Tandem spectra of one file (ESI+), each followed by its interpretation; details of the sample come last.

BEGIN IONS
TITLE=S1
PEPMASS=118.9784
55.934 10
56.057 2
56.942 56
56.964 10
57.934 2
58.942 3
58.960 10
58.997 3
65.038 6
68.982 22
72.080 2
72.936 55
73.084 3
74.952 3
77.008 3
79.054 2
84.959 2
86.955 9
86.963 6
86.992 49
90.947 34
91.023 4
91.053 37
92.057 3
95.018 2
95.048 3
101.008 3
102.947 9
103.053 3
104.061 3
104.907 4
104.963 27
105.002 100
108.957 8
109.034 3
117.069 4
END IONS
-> Reads as iron adduct ion (FeC2H7O2+). Retention 7.8 min.

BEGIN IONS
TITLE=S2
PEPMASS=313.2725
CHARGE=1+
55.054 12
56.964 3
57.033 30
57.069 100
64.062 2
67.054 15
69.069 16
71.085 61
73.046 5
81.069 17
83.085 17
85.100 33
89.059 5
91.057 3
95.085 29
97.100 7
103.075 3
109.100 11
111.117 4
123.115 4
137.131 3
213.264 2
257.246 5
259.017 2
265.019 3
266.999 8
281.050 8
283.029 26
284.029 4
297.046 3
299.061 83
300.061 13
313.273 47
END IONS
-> A weak lead: MG 16:0, C19H38O4, [M+H-H2O]+. Retention 7.8 min.
Peak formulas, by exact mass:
55.054: C4H7+
57.033: C3H5O+
57.069: C4H9+
67.054: C5H7+
69.069: C5H9+
71.085: C5H11+
81.069: C6H9+
83.085: C6H11+
85.100: C6H13+
95.085: C7H11+
97.100: C7H13+
109.100: C8H13+
123.115: C9H15+
257.246: C16H33O2+ (loss of C3H4O)
313.273: C19H37O3+ precursor

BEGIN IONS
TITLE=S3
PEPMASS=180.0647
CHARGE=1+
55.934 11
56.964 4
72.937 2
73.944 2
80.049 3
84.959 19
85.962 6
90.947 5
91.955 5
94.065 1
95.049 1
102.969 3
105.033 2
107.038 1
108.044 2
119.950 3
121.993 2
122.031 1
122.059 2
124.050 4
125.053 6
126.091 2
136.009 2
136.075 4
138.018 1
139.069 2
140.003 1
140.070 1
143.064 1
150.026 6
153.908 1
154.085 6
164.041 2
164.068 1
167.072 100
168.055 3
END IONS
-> Best ion formula, uncertain: C9H10NO3+. Some main peaks are unassigned, so the spectrum may be mixed. Retention 7.8 min.

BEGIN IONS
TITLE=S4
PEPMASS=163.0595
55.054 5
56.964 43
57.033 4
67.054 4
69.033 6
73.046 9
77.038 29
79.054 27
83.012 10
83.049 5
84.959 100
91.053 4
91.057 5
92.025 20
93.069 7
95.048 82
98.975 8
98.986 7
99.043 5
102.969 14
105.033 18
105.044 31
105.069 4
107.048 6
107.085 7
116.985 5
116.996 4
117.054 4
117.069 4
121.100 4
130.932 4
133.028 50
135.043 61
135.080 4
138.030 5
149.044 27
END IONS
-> Best ion formula, uncertain: C6H11O5+. Retention 7.8 min.

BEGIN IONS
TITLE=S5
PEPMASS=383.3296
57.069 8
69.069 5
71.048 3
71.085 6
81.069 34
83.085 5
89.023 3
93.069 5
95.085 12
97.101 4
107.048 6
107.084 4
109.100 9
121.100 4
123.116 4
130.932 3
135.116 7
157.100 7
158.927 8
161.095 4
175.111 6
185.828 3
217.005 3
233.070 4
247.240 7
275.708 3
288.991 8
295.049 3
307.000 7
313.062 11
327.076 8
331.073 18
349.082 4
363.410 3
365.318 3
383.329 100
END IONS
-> C27H43O+; most likely C27H42O as [M+H]+. No structure assigned. Retention 7.8 min.
Peak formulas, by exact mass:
57.069: C4H9+
69.069: C5H9+
71.048: C4H7O+
71.085: C5H11+
81.069: C6H9+
83.085: C6H11+
93.069: C7H9+
95.085: C7H11+
97.101: C7H13+
107.048: C7H7O+
107.084: C8H11+
109.100: C8H13+
121.100: C9H13+
123.116: C9H15+
135.116: C10H15+
157.100: C12H13+
161.095: C11H13O+
175.111: C12H15O+
247.240: C18H31+
365.318: C27H41+ (loss of H2O)
383.329: C27H43O+ precursor
Candidates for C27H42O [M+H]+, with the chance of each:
3,5-cholestadien-7-one, CC(C)CCCC(C)C1CCC2C3C(=O)C=C4C=CCCC4(C)C3CCC12C, p=0.18
CC(C)CCCC(C)C1CCC2C3=CC=C4CC(=O)CCC4(C)C3CCC21C, p=0.15
CC(C)CCCC(C)C1CCC2C3C(C=O)=C4C=CCCC4(C)C3CCC12C, p=0.04
other, p=0.63

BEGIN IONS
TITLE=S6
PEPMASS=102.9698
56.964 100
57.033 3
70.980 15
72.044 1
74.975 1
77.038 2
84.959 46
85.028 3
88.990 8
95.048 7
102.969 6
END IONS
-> Reads as calcium adduct ion (CaCH3O3+). Retention 7.8 min.

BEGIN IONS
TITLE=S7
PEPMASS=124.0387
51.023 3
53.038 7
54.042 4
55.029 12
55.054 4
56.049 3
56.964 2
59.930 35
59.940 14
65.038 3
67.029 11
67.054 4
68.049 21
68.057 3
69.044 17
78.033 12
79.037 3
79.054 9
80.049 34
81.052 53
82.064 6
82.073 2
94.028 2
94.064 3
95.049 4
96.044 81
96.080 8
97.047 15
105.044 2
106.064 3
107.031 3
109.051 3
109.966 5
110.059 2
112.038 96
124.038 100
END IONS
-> C6H6NO2+; most likely C6H5NO2 as [M+H]+. No structure assigned. Retention 7.8 min.
Peak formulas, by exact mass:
53.038: C4H5+ (loss of C2HNO2)
68.049: C4H6N+ (loss of C2O2)
78.033: C5H4N+ (loss of CH2O2)
80.049: C5H6N+ (loss of CO2)
96.044: C5H6NO+ (loss of CO)
124.038: C6H6NO2+ precursor

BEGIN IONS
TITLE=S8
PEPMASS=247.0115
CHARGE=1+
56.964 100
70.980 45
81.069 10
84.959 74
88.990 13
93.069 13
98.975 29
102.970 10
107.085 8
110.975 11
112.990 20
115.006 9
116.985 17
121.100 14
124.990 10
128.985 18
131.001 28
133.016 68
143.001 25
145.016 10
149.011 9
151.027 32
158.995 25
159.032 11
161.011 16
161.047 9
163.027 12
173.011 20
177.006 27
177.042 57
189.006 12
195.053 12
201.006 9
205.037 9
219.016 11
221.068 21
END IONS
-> Reads as calcium adduct ion (CaC7H11O7+). Retention 7.8 min.

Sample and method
Sample origin: Homo sapiens
Instrument: Orbitrap Fusion Lumos
Material: plasma (NIST RM 8231 suite)
Extract: cold ethanol protein precipitation
Method: C18 HSS T3, positive mode
Group: suite 2 material A
Title: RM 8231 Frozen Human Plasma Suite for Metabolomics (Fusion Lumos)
